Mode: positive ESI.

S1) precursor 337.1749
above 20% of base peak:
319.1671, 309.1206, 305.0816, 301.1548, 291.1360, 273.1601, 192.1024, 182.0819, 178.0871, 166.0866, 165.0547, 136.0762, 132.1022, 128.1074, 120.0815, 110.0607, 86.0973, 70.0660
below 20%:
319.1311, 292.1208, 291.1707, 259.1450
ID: Ranked ion formulas (unconfirmed): C17H25N2O5+ 0.72. If right, neutral C17H24N2O5, [M+H]+. Assuming C17H25N2O5+: fragments: 319.1671 C17H23N2O4+, 291.1707 C16H23N2O3+, 291.1360 C15H19N2O4+, 273.1601 C16H21N2O2+, 259.1450 C15H19N2O2+, 192.1024 C11H14NO2+, 182.0819 C9H12NO3+, 178.0871 C10H12NO2+, 166.0866 C9H12NO2+, 165.0547 C9H9O3+, 136.0762 C8H10NO+, 132.1022 C6H14NO2+, 128.1074 C7H14NO+, 120.0815 C8H10N+, 110.0607 C6H8NO+, 86.0973 C5H12N+, 70.0660 C4H8N+. Losses from the precursor: H2O to 319.1671, 2 H2O to 301.1548, CH2O2 to 291.1707, CH2O2 + H2O to 273.1601. It comes off at 8.8 min.

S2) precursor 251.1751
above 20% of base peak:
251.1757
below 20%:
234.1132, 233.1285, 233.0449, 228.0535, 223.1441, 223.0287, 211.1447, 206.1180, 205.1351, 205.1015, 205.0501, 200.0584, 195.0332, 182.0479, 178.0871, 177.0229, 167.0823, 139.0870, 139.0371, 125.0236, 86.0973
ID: Losses from the precursor: C2H4 to 223.1441, C2H7N to 206.1180. Fragments with one fitting formula: 167.0823 C8H11N2O2+, 139.0870 C7H11N2O+, 86.0973 C5H12N+. It comes off at 8.8 min.

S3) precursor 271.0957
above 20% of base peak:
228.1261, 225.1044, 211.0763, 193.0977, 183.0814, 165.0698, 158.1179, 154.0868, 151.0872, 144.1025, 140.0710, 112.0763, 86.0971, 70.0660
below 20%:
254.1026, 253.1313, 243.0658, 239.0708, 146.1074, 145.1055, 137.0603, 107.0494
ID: Ranked ion formulas (unconfirmed): C11H16ClN4O2+ 0.10. Losses from the precursor: C2H4 to 243.0658, CH4O to 239.0708, C2H4O2 to 211.0763. Fragments with one fitting formula: 154.0868 C8H12NO2+, 151.0872 C8H11N2O+, 144.1025 C7H14NO2+, 140.0710 C7H10NO2+, 112.0763 C6H10NO+, 107.0494 C7H7O+, 86.0971 C5H12N+, 70.0660 C4H8N+. Possible markers: 86.0971 (leucine or isoleucine immonium), 70.0660 (proline immonium). It comes off at 8.8 min.

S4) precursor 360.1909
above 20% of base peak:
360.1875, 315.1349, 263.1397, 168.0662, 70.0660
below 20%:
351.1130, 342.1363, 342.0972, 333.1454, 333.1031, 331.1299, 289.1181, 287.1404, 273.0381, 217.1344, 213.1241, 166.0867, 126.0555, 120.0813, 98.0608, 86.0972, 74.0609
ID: Ranked ion formulas (unconfirmed): C19H26N3O4+ 0.14. Losses from the precursor: C2H7N to 315.1349. Fragments with one fitting formula: 168.0662 C8H10NO3+, 126.0555 C6H8NO2+, 120.0813 C8H10N+, 98.0608 C5H8NO+, 86.0972 C5H12N+, 74.0609 C3H8NO+, 70.0660 C4H8N+. Possible markers: 70.0660 (proline immonium). It comes off at 8.8 min.

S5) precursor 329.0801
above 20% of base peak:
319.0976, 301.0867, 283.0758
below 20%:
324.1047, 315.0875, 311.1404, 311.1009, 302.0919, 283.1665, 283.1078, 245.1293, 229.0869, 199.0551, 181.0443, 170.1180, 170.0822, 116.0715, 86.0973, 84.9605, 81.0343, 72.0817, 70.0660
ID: Ranked ion formulas (unconfirmed): C13H17N2O6S+ 0.71. If right, neutral C13H16N2O6S, [M+H]+. Assuming C13H17N2O6S+: assigned ions: 301.0867 C12H17N2O5S+, 283.0758 C12H15N2O4S+, 199.0551 C8H11N2O2S+, 181.0443 C8H9N2OS+, 170.0822 C8H12NO3+, 86.0973 C5H12N+, 72.0817 C4H10N+, 70.0660 C4H8N+. Losses from the precursor: CO to 301.0867, CH2O2 to 283.0758. It comes off at 8.8 min.

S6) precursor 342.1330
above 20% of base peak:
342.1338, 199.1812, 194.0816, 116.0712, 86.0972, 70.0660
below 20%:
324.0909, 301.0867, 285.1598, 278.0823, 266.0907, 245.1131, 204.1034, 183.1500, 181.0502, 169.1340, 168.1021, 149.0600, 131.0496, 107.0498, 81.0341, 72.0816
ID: Fragments with one fitting formula: 169.1340 C9H17N2O+, 116.0712 C5H10NO2+, 107.0498 C7H7O+, 86.0972 C5H12N+, 81.0341 C5H5O+, 72.0816 C4H10N+, 70.0660 C4H8N+. Possible markers: 86.0972 (leucine or isoleucine immonium), 70.0660 (proline immonium). It comes off at 8.8 min.

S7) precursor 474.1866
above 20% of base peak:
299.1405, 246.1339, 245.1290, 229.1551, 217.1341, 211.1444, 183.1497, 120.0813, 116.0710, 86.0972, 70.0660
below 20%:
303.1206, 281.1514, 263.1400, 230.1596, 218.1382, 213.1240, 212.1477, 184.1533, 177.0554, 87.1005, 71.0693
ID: Ranked ion formulas (unconfirmed): C23H28N3O8+ 0.45. Fragments with one fitting formula: 120.0813 C8H10N+, 116.0710 C5H10NO2+, 86.0972 C5H12N+, 70.0660 C4H8N+. Possible markers: 120.0813 (phenylalanine immonium), 86.0972 (leucine or isoleucine immonium), 70.0660 (proline immonium). It comes off at 8.8 min.

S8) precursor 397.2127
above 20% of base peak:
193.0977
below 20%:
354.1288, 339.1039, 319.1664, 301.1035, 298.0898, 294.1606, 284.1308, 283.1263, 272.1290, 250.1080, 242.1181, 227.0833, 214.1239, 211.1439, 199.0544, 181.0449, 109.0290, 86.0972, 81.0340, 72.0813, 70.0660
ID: Ranked ion formulas (unconfirmed): C23H29N2O4+ 0.19. Fragments with one fitting formula: 86.0972 C5H12N+, 81.0340 C5H5O+, 70.0660 C4H8N+. It comes off at 8.8 min.

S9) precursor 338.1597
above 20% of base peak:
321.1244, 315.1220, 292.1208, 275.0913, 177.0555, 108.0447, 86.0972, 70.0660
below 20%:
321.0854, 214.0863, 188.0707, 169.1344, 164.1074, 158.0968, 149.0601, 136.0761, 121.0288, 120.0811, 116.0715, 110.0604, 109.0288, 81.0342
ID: Losses from the precursor: C6H12O6 to 158.0968. Fragments with one fitting formula: 169.1344 C9H17N2O+, 164.1074 C10H14NO+, 158.0968 C11H12N+, 136.0761 C8H10NO+, 120.0811 C8H10N+, 116.0715 C5H10NO2+, 110.0604 C6H8NO+, 109.0288 C6H5O2+, 108.0447 C6H6NO+, 86.0972 C5H12N+, 81.0342 C5H5O+, 70.0660 C4H8N+. Possible markers: 136.0761 (tyrosine immonium), 120.0811 (phenylalanine immonium), 86.0972 (leucine or isoleucine immonium). It comes off at 8.8 min.

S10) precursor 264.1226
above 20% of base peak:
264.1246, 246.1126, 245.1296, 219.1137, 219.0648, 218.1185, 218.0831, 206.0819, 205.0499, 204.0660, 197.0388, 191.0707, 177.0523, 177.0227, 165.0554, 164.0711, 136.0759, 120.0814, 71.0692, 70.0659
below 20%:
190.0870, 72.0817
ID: Ion C14H18NO4+, likely [M+H]+ of C14H17NO4; structure open. This scan alone may not settle the call. Estimated probability 0.77. It comes off at 8.8 min.
Fragment ions: m/z 70.0659 C4H8N+ (C10H10O4 lost); m/z 72.0817 C4H10N+ (C10H8O4 lost); m/z 120.0814 C8H10N+ (C6H8O4 lost); m/z 136.0759 C8H10NO+ (C6H8O3 lost); m/z 164.0711 C9H10NO2+ (C5H8O2 lost); m/z 165.0554 C9H9O3+ (C5H9NO lost); m/z 190.0870 C11H12NO2+ (C3H6O2 lost); m/z 191.0707 C11H11O3+ (C3H7NO lost); m/z 204.0660 C11H10NO3+ (C3H8O lost); m/z 205.0499 C11H9O4+ (C3H9N lost); m/z 206.0819 C11H12NO3+ (C3H6O lost); m/z 218.0831 C12H12NO3+ (C2H6O lost); m/z 218.1185 C13H16NO2+ (CH2O2 lost); m/z 246.1126 C14H16NO3+ (H2O lost); m/z 264.1246 C14H18NO4+ precursor

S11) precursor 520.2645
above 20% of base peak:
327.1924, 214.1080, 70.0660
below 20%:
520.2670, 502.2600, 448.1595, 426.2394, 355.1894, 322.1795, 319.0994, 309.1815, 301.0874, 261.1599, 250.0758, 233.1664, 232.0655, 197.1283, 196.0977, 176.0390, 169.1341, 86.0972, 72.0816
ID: Ion C26H38N3O8+, likely [M+H]+ of C26H37N3O8; structure open. Estimated probability 0.82. It comes off at 8.8 min.
Fragment ions: m/z 70.0660 C4H8N+; m/z 86.0972 C5H12N+; m/z 169.1341 C9H17N2O+; m/z 214.1080 C10H16NO4+; m/z 233.1664 C14H21N2O+; m/z 309.1815 C16H25N2O4+; m/z 327.1924 C16H27N2O5+ (C10H11NO3 lost); m/z 426.2394 C24H32N3O4+ (C2H6O4 lost); m/z 520.2670 C26H38N3O8+ precursor

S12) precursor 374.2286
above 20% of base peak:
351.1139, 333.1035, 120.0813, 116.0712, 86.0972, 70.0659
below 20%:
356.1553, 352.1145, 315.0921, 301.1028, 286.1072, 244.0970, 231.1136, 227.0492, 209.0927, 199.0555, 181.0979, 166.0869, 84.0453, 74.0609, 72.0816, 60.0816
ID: Ion C17H32N3O6+, likely [M+H]+ of C17H31N3O6; structure open. This scan alone may not settle the call. Estimated probability 0.80. It comes off at 8.8 min.
Fragment ions: m/z 60.0816 C3H10N+; m/z 70.0659 C4H8N+; m/z 72.0816 C4H10N+; m/z 74.0609 C3H8NO+; m/z 84.0453 C4H6NO+; m/z 86.0972 C5H12N+; m/z 116.0712 C5H10NO2+; m/z 120.0813 C8H10N+; m/z 166.0869 C9H12NO2+; m/z 181.0979 C9H13N2O2+ (C8H19NO4 lost)

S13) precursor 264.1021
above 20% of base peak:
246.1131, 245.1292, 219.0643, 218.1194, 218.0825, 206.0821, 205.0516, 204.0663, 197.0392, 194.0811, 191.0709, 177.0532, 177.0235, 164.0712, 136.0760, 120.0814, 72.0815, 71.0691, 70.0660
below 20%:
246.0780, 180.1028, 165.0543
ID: Reads as calcium adduct ion (CaC11H18N3O2+). Estimated probability 0.51. It comes off at 8.8 min.

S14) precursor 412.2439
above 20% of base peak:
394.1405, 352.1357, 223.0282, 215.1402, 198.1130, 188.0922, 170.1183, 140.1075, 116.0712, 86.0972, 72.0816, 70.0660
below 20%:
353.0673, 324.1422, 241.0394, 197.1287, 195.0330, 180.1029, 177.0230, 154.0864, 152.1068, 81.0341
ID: Best ion formula, uncertain: C20H34N3O6+. Estimated probability 0.84. It comes off at 8.8 min.
Fragment ions: m/z 70.0660 C4H8N+; m/z 72.0816 C4H10N+; m/z 81.0341 C5H5O+; m/z 86.0972 C5H12N+; m/z 116.0712 C5H10NO2+; m/z 140.1075 C8H14NO+; m/z 152.1068 C9H14NO+; m/z 154.0864 C8H12NO2+; m/z 170.1183 C9H16NO2+; m/z 180.1029 C10H14NO2+; m/z 188.0922 C8H14NO4+; m/z 197.1287 C10H17N2O2+; m/z 198.1130 C10H16NO3+; m/z 215.1402 C10H19N2O3+ (C10H15NO3 lost)

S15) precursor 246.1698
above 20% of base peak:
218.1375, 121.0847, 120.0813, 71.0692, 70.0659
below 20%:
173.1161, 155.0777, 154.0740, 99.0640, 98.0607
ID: Best ion formula, uncertain: C12H24NO4+. Estimated probability 0.66. It comes off at 8.8 min.
Fragment ions: m/z 70.0659 C4H8N+ (C8H16O4 lost); m/z 98.0607 C5H8NO+ (C7H16O3 lost); m/z 120.0813 C8H10N+ (C4H14O4 lost)

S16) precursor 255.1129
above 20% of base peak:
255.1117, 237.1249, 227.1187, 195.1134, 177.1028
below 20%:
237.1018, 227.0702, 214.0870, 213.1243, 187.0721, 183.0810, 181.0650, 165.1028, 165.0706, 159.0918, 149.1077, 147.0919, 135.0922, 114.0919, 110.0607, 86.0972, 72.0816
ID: Losses from the precursor: CO to 227.1187. Fragments with one fitting formula: 159.0918 C10H11N2+, 149.1077 C9H13N2+, 147.0919 C9H11N2+, 135.0922 C8H11N2+, 114.0919 C6H12NO+, 110.0607 C6H8NO+, 86.0972 C5H12N+, 72.0816 C4H10N+. It comes off at 8.8 min.

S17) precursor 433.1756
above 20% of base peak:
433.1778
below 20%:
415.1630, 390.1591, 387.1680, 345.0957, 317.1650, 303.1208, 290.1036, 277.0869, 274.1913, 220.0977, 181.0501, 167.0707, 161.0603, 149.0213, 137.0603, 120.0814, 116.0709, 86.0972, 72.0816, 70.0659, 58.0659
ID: Best ion formula, uncertain: C25H25N2O5+. Estimated probability 0.56. It comes off at 8.8 min.
Fragment ions: m/z 58.0659 C3H8N+; m/z 70.0659 C4H8N+; m/z 72.0816 C4H10N+; m/z 86.0972 C5H12N+; m/z 116.0709 C5H10NO2+; m/z 120.0814 C8H10N+; m/z 137.0603 C8H9O2+; m/z 161.0603 C10H9O2+; m/z 167.0707 C9H11O3+; m/z 181.0501 C9H9O4+; m/z 220.0977 C12H14NO3+; m/z 277.0869 C18H13O3+ (C7H12N2O2 lost); m/z 290.1036 C15H16NO5+ (C10H9N lost); m/z 390.1591 C23H22N2O4+•; m/z 433.1778 C25H25N2O5+ precursor

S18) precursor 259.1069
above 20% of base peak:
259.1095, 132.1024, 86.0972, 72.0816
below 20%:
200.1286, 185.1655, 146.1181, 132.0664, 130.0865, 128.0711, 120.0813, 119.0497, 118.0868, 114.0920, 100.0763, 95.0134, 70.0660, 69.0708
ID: Best ion formula, uncertain: C14H15N2O3+. Possibly formed in the source. It comes off at 8.8 min.

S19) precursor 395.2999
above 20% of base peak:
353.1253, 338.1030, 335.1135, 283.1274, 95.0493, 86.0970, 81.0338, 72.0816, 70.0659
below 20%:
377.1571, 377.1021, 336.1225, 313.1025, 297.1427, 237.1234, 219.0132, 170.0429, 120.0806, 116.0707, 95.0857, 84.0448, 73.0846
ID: Fragments with one fitting formula: 116.0707 C5H10NO2+, 95.0857 C7H11+, 95.0493 C6H7O+, 86.0970 C5H12N+, 84.0448 C4H6NO+, 81.0338 C5H5O+, 72.0816 C4H10N+, 70.0659 C4H8N+. Possible markers: 86.0970 (leucine or isoleucine immonium), 70.0659 (proline immonium). It comes off at 8.8 min.

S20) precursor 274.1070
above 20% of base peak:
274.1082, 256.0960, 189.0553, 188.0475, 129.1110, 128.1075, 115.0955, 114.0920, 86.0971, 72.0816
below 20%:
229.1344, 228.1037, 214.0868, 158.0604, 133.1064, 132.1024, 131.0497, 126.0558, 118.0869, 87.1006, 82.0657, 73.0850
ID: Best ion formula, uncertain: C15H16NO4+. It comes off at 8.8 min.

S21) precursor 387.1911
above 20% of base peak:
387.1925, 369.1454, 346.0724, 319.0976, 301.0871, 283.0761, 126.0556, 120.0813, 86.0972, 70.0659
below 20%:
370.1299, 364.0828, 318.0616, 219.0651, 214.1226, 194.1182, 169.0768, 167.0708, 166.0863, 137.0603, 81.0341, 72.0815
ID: Best ion formula, uncertain: C21H27N2O5+. Another ion of the same compound would help confirm this. Estimated probability 0.52. It comes off at 8.8 min.
Fragment ions: m/z 70.0659 C4H8N+; m/z 72.0815 C4H10N+; m/z 81.0341 C5H5O+; m/z 86.0972 C5H12N+; m/z 120.0813 C8H10N+; m/z 126.0556 C6H8NO2+; m/z 137.0603 C8H9O2+; m/z 166.0863 C9H12NO2+; m/z 167.0708 C9H11O3+; m/z 169.0768 C11H9N2+; m/z 194.1182 C11H16NO2+ (C10H11NO3 lost); m/z 387.1925 C21H27N2O5+ precursor

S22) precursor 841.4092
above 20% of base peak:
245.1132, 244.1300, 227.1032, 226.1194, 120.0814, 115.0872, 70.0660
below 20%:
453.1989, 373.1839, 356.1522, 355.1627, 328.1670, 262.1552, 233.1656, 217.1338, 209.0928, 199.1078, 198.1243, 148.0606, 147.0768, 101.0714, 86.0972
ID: Fragments with one fitting formula: 147.0768 C5H11N2O3+, 120.0814 C8H10N+, 115.0872 C5H11N2O+, 101.0714 C4H9N2O+, 86.0972 C5H12N+, 70.0660 C4H8N+. Possible markers: 120.0814 (phenylalanine immonium), 86.0972 (leucine or isoleucine immonium), 70.0660 (proline immonium). It comes off at 8.8 min.

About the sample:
Source given for the study: cereal vinegar sediment (food)
Instrument: Q Exactive HF-X
Run details: extract: 80% methanol; method: positive mode, HSS T3, Q Exactive HF-X; material: cereal vinegar sediment
Project: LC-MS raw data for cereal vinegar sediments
